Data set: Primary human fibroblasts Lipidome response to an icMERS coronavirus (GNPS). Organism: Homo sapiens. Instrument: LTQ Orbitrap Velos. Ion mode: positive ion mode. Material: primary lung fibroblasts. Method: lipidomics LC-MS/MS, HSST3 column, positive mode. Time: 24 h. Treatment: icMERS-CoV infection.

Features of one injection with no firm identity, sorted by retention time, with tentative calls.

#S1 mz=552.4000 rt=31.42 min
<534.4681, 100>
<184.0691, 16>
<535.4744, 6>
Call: Tentative composition C28H59NO7P+. Much of the strong signal is not assigned to this ion.

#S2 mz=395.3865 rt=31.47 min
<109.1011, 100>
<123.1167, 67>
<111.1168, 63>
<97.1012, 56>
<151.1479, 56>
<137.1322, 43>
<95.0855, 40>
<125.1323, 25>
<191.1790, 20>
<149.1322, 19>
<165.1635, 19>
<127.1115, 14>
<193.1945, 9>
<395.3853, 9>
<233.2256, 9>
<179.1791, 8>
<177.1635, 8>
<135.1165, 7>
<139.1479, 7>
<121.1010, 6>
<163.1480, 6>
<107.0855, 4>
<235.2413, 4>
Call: Ion C26H51O2+, likely [M+H]+ of C26H50O2; structure open. This scan alone may not settle the call. Confidence 0.74.
Peak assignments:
  95.0855: C7H11+
  97.1012: C7H13+
  107.0855: C8H11+
  109.1011: C8H13+
  111.1168: C8H15+
  121.1010: C9H13+
  123.1167: C9H15+
  125.1323: C9H17+
  127.1115: C8H15O+
  135.1165: C10H15+
  137.1322: C10H17+
  139.1479: C10H19+
  149.1322: C11H17+
  151.1479: C11H19+
  163.1480: C12H19+
  165.1635: C12H21+
  177.1635: C13H21+
  179.1791: C13H23+
  191.1790: C14H23+
  193.1945: C14H25+
  235.2413: C17H31+
  395.3853: precursor

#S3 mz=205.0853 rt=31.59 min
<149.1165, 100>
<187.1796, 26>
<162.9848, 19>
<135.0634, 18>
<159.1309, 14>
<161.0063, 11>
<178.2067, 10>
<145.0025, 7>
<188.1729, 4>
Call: The ion is C12H13O3+. This scan alone may not settle the call. Much of the strong signal is not assigned to this ion.

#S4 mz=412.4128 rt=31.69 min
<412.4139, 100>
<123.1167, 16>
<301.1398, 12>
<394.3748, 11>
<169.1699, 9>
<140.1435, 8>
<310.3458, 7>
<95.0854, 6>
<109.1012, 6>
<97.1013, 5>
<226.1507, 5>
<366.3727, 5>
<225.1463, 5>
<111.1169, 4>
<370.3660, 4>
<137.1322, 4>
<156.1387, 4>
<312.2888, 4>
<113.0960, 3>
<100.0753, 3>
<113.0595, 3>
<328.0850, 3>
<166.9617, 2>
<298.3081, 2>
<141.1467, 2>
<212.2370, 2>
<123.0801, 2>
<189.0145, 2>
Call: Tentative composition C26H54NO2+. This scan alone may not settle the call. Confidence 0.77.
Peak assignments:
  95.0854: C7H11+
  97.1013: C7H13+
  100.0753: C5H10NO+
  109.1012: C8H13+
  111.1169: C8H15+
  113.0595: C6H9O2+
  113.0960: C7H13O+
  123.0801: C8H11O+
  123.1167: C9H15+
  137.1322: C10H17+
  140.1435: C9H18N+
  156.1387: C9H18NO+
  212.2370: C14H30N+
  298.3081: C19H40NO+
  310.3458: C21H44N+
  312.2888: C19H38NO2+
  366.3727: C24H48NO+
  370.3660: C23H48NO2+
  412.4139: precursor

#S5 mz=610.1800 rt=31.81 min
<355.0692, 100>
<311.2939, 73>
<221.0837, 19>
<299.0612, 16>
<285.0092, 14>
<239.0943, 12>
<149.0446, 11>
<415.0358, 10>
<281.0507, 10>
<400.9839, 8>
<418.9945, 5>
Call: Likely siloxane background ion. Confidence 0.95.

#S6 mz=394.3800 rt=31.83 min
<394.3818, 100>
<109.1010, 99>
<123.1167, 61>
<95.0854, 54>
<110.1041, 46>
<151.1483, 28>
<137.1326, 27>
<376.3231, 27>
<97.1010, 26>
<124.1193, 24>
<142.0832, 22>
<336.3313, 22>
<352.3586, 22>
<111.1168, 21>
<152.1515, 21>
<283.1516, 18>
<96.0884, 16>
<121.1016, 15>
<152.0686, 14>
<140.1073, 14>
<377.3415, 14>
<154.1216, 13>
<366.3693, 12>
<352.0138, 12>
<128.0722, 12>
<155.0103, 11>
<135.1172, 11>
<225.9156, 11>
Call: Low-mass fragments fit 151.1483 C11H19+, 137.1326 C10H17+, 135.1172 C10H15+, 128.0722 C6H10NO2+, 121.1016 C9H13+, 111.1168 C8H15+, 97.1010 C7H13+.

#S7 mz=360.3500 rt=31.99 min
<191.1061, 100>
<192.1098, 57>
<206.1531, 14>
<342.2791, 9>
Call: Tentative composition C21H46NO3+. This scan alone may not settle the call.

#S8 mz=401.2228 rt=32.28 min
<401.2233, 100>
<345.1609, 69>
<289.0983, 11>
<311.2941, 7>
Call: Tentative composition C24H30N2NaO2+. Another ion of the same compound would help confirm this.
